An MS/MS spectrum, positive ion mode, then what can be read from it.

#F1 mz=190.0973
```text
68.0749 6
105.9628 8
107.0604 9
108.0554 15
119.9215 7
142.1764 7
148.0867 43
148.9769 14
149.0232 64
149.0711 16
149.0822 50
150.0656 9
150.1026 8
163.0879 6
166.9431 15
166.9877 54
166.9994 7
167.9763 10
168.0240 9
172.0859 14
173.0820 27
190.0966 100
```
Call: Ion formula probably C10H12N3O+. A better scan would help confirm this. Observed at 432 s.

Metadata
Source given for the study: food fermentation metagenome
Mass spectrometer: Q Exactive
Preparation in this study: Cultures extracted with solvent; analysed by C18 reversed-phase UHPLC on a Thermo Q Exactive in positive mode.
Method: C18 RP-UHPLC positive, Q Exactive
Project: cheese cultures - Jan 2018
